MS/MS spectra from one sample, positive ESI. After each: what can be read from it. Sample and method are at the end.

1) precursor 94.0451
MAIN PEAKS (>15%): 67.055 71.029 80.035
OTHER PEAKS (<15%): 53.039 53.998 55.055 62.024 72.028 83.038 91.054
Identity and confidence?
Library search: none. Formula: undetermined. It comes off at 6.3 min.

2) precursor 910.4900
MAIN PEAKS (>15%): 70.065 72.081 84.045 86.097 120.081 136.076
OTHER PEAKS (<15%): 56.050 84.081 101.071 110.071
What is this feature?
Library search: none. Formula: undetermined. Small ions: 136.076 C8H10NO+, 120.081 C8H10N+, 110.071 C5H8N3+, 101.071 C4H9N2O+, 86.097 C5H12N+, 84.081 C5H10N+, 84.045 C4H6NO+, 72.081 C4H10N+, 70.065 C4H8N+, 56.050 C3H6N+. Often a marker: 136.076 (tyrosine immonium), 120.081 (phenylalanine immonium), 86.097 (leucine or isoleucine immonium); isomers are possible. It comes off at 6.3 min.

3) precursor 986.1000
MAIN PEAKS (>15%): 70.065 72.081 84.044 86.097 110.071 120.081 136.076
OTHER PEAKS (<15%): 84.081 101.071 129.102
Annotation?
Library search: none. Formula: undetermined. Small ions: 136.076 C8H10NO+, 129.102 C6H13N2O+, 120.081 C8H10N+, 110.071 C5H8N3+, 101.071 C4H9N2O+, 86.097 C5H12N+, 84.081 C5H10N+, 84.044 C4H6NO+, 72.081 C4H10N+, 70.065 C4H8N+. Often a marker: 136.076 (tyrosine immonium), 120.081 (phenylalanine immonium), 110.071 (histidine immonium); isomers are possible. It comes off at 6.3 min.

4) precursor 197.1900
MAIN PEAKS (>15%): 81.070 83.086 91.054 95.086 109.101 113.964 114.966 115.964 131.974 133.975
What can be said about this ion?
Tentative composition C13H25O+. This spectrum alone may not be enough to confirm it. Some main peaks are unassigned, so the spectrum may be mixed. It comes off at 6.3 min.

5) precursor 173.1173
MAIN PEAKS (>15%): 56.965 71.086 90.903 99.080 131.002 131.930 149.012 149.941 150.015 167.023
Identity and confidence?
Tentative composition C9H17O3+. Some main peaks are unassigned, so the spectrum may be mixed. It comes off at 6.3 min.

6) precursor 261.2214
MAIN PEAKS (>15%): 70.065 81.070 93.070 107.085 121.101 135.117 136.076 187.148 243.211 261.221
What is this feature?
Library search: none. Formula: undetermined. Losses from the precursor: H2O to 243.211. Small ions: 135.117 C10H15+, 121.101 C9H13+, 107.085 C8H11+, 93.070 C7H9+, 81.070 C6H9+. It comes off at 6.4 min.

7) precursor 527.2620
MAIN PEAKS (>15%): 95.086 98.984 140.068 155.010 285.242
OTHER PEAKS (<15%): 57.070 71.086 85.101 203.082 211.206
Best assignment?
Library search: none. Formula: undetermined. Small ions: 95.086 C7H11+, 85.101 C6H13+, 71.086 C5H11+, 57.070 C4H9+. It comes off at 6.4 min.

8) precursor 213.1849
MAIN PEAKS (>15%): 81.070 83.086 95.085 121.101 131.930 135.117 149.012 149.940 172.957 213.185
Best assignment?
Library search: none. Formula: undetermined. Small ions: 95.085 C7H11+, 83.086 C6H11+, 81.070 C6H9+. It comes off at 6.5 min.

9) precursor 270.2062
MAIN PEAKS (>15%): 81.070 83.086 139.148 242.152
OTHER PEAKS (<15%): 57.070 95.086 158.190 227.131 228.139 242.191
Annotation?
Tentative composition C15H28NO3+. This spectrum alone may not be enough to confirm it. (p = 0.71). It comes off at 6.5 min.
Annotated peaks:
158.190: C10H24N+ (C5H4O3 lost)
139.148: C10H19+ (C5H9NO3 lost)
95.086: C7H11+ (C8H17NO3 lost)
83.086: C6H11+ (C9H17NO3 lost)
81.070: C6H9+ (C9H19NO3 lost)
57.070: C4H9+

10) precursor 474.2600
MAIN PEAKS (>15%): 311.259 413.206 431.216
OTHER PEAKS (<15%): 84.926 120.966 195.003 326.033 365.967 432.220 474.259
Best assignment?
Tentatively the lipid LPE 16:1 (C21H42NO7P, [M+Na]+). (p = 0.51). It comes off at 6.6 min.
Annotated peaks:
474.259: precursor
431.216: C19H37NaO7P+ (C2H5N lost)
413.206: C19H35NaO6P+ (C2H7NO lost)
311.259: C19H35O3+ (C2H7NNaO4P lost)
195.003: C3H9NaO6P+

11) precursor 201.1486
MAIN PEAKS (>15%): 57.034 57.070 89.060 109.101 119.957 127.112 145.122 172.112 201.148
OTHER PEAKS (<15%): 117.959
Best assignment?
Tentatively the lipid MG 8:0 (C11H22O4, [M+H-H2O]+). (p = 0.56). It comes off at 6.6 min.
Annotated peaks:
201.148: precursor
145.122: C8H17O2+ (C3H4O lost)
127.112: C8H15O+ (C3H6O2 lost)
109.101: C8H13+ (C3H8O3 lost)
57.070: C4H9+ (C7H12O3 lost)
57.034: C3H5O+ (C8H16O2 lost)

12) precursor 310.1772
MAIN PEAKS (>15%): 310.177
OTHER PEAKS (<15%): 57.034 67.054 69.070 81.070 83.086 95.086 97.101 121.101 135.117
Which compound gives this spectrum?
Ion C18H25NNaO2+, likely [M+Na]+ of C18H25NO2; structure open. Another ion of the same compound would help confirm this. (p = 0.72). It comes off at 6.6 min.
Annotated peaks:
310.177: precursor
135.117: C10H15+ (C8H10NNaO2 lost)
121.101: C9H13+ (C9H12NNaO2 lost)
97.101: C7H13+
95.086: C7H11+
83.086: C6H11+
81.070: C6H9+
69.070: C5H9+
67.054: C5H7+
57.034: C3H5O+

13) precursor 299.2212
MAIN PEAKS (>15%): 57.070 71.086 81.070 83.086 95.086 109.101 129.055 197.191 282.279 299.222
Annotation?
Composition C17H31O4+; not identified further. This scan alone may not settle the call. (p = 0.95). It comes off at 6.7 min.
Annotated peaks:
299.222: precursor
197.191: C13H25O+ (C4H6O3 lost)
129.055: C6H9O3+ (C11H22O lost)
109.101: C8H13+ (C9H18O4 lost)
95.086: C7H11+
83.086: C6H11+
81.070: C6H9+
71.086: C5H11+
57.070: C4H9+

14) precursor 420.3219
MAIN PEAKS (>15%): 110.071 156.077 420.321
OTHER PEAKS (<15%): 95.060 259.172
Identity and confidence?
Tentatively the lipid FA 18:1 amide of histidine (C24H41N3O3, [M+H]+). (p = 0.54). It comes off at 6.7 min.
Annotated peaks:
420.321: precursor
156.077: C6H10N3O2+
110.071: C5H8N3+

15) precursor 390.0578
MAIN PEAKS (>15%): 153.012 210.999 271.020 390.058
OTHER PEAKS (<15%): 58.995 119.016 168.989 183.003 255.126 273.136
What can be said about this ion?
Ion C17H16N3O4S2+, likely [M+H]+ of C17H15N3O4S2; structure open. (p = 0.76). It comes off at 6.7 min.
Annotated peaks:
390.058: precursor
271.020: C10H11N2O3S2+ (C7H5NO lost)
210.999: C8H7N2OS2+ (C9H9NO3 lost)
168.989: C6H5N2S2+
153.012: C6H5N2OS+
119.016: C4H7O2S+
58.995: C2H3S+
Possible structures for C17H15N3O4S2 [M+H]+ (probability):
COC(=O)C1CSC(c2csc(C3COC(c4ccccc4O)=N3)n2)=N1 (in silico) 0.12
something else 0.88

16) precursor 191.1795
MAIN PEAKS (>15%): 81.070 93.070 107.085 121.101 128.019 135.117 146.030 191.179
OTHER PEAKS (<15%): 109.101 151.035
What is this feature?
Composition C14H23+; not identified further. (p = 0.98). It comes off at 6.8 min.
Annotated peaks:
191.179: precursor
135.117: C10H15+ (C4H8 lost)
121.101: C9H13+ (C5H10 lost)
109.101: C8H13+ (C6H10 lost)
107.085: C8H11+ (C6H12 lost)
93.070: C7H9+ (C7H14 lost)
81.070: C6H9+ (C8H14 lost)

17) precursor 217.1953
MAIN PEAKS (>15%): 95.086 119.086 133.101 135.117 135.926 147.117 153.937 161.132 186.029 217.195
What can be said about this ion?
Composition C16H25+; not identified further. (p = 1.00). It comes off at 6.8 min.
Annotated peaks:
217.195: precursor
161.132: C12H17+ (C4H8 lost)
147.117: C11H15+ (C5H10 lost)
135.117: C10H15+ (C6H10 lost)
133.101: C10H13+ (C6H12 lost)
119.086: C9H11+ (C7H14 lost)
95.086: C7H11+ (C9H14 lost)

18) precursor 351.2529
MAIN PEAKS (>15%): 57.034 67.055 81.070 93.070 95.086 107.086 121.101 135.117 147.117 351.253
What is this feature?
Ion C21H35O4+, likely [M+H]+ of C21H34O4; structure open. (p = 0.89). It comes off at 6.9 min.
Annotated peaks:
351.253: precursor
147.117: C11H15+
135.117: C10H15+
121.101: C9H13+
107.086: C8H11+
95.086: C7H11+
93.070: C7H9+
81.070: C6H9+
67.055: C5H7+
57.034: C3H5O+

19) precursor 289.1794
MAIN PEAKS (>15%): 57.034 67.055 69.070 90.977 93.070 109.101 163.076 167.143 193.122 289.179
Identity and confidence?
Composition C18H25O3+; not identified further. This scan alone may not settle the call. (p = 0.94). It comes off at 6.9 min.
Annotated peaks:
289.179: precursor
193.122: C12H17O2+ (C6H8O lost)
167.143: C11H19O+ (C7H6O2 lost)
163.076: C10H11O2+ (C8H14O lost)
109.101: C8H13+ (C10H12O3 lost)
93.070: C7H9+ (C11H16O3 lost)
69.070: C5H9+
67.055: C5H7+
57.034: C3H5O+

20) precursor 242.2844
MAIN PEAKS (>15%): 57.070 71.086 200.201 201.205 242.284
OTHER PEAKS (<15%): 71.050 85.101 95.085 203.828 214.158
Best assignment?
Composition C16H36N+; not identified further. Likely class: Organonitrogen compounds. This scan alone may not settle the call. (p = 0.98). It comes off at 6.9 min.
Annotated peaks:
242.284: precursor
85.101: C6H13+ (C10H23N lost)
71.086: C5H11+ (C11H25N lost)
57.070: C4H9+ (C12H27N lost)

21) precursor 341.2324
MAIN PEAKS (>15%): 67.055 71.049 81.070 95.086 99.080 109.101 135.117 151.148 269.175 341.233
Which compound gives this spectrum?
Tentative composition C19H33O5+. (p = 0.80). It comes off at 6.9 min.
Annotated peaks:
341.233: precursor
269.175: C15H25O4+ (C4H8O lost)
151.148: C11H19+ (C8H14O5 lost)
135.117: C10H15+
109.101: C8H13+
99.080: C6H11O+
95.086: C7H11+
81.070: C6H9+
71.049: C4H7O+
67.055: C5H7+

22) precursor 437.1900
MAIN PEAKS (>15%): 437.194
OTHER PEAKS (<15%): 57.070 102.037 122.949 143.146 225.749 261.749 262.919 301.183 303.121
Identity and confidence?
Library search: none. Candidate ion formulas, none certain: C25H29N2O3S+, score 0.22. Small ions: 57.070 C4H9+. It comes off at 7.0 min.

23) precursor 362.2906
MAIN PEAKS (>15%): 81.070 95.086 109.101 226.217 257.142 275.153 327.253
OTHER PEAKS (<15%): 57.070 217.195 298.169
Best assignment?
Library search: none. Formula: undetermined. Losses from the precursor: H2O + NH3 to 327.253. Small ions: 109.101 C8H13+, 95.086 C7H11+, 81.070 C6H9+, 57.070 C4H9+. It comes off at 7.1 min.

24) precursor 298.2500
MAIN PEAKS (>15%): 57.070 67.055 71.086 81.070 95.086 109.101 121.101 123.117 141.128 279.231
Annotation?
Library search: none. Formula: undetermined. Small ions: 141.128 C9H17O+, 123.117 C9H15+, 121.101 C9H13+, 109.101 C8H13+, 95.086 C7H11+, 81.070 C6H9+, 71.086 C5H11+, 67.055 C5H7+, 57.070 C4H9+. It comes off at 7.1 min.

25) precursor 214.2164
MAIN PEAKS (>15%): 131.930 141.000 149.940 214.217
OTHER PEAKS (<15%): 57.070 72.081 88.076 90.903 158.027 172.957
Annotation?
Composition C13H28NO+; not identified further. Some main peaks are unassigned, so the spectrum may be mixed. It comes off at 7.2 min.

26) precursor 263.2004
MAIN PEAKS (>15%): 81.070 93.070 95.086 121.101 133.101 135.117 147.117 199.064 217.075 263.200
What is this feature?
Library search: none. Formula: undetermined. Small ions: 147.117 C11H15+, 135.117 C10H15+, 133.101 C10H13+, 121.101 C9H13+, 95.086 C7H11+, 93.070 C7H9+, 81.070 C6H9+. It comes off at 7.2 min.

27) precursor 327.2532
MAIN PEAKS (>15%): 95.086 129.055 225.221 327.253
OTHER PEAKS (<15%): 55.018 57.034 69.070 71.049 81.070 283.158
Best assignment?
Composition C19H35O4+; not identified further. This scan alone may not settle the call. (p = 0.91). It comes off at 7.3 min.
Annotated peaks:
327.253: precursor
225.221: C15H29O+ (C4H6O3 lost)
129.055: C6H9O3+ (C13H26O lost)
95.086: C7H11+
81.070: C6H9+
71.049: C4H7O+
69.070: C5H9+
57.034: C3H5O+
55.018: C3H3O+

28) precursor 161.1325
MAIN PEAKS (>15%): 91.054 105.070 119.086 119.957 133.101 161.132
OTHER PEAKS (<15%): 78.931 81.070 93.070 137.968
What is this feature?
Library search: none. Candidate ion formulas, none certain: C12H17+, score 0.60. If C12H17+: main product ions: 133.101 C10H13+, 119.086 C9H11+, 105.070 C8H9+, 93.070 C7H9+, 91.054 C7H7+, 81.070 C6H9+. Losses from the precursor: C2H4 to 133.101, C3H6 to 119.086, C4H8 to 105.070, C5H8 to 93.070. It comes off at 7.3 min.

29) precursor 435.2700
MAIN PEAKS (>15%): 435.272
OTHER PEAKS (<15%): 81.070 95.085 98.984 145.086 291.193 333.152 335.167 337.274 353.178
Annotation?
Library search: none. Formula: undetermined. Small ions: 145.086 C7H13O3+, 95.085 C7H11+, 81.070 C6H9+. It comes off at 7.3 min.

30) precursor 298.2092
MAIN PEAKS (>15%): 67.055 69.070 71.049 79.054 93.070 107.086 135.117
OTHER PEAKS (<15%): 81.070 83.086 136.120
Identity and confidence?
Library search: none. Formula: undetermined. Small ions: 93.070 C7H9+, 83.086 C6H11+, 81.070 C6H9+, 79.054 C6H7+, 71.049 C4H7O+, 69.070 C5H9+, 67.055 C5H7+. It comes off at 7.3 min.

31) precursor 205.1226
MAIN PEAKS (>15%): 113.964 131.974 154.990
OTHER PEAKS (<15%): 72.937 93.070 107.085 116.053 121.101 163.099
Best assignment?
Likely inorganic or metal-containing ion. (p = 0.80). It comes off at 7.3 min.

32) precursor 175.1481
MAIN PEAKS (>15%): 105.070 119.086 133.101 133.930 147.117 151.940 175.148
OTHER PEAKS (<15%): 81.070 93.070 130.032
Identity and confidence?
Composition C13H19+; not identified further. (p = 1.00). It comes off at 7.4 min.
Annotated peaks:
175.148: precursor
147.117: C11H15+ (C2H4 lost)
133.101: C10H13+ (C3H6 lost)
119.086: C9H11+ (C4H8 lost)
105.070: C8H9+ (C5H10 lost)
93.070: C7H9+ (C6H10 lost)
81.070: C6H9+ (C7H10 lost)

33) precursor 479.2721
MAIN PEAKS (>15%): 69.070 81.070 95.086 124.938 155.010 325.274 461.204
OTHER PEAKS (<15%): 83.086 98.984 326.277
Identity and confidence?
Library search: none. Formula: undetermined. Small ions: 95.086 C7H11+, 83.086 C6H11+, 81.070 C6H9+, 69.070 C5H9+. It comes off at 7.4 min.

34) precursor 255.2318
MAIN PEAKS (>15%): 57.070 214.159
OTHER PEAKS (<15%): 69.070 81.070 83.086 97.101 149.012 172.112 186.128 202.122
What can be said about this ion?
Composition C16H31O2+; not identified further. Some main peaks are unassigned, so the spectrum may be mixed. It comes off at 7.4 min.

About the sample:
Source given for the study: food fermentation metagenome
Instrument: Q Exactive
Study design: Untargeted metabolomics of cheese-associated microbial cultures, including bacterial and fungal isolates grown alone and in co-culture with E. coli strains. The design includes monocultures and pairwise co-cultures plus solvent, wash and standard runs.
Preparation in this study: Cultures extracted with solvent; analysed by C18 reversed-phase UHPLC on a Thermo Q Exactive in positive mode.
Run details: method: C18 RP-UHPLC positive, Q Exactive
Project: cheese cultures - Jan 2018
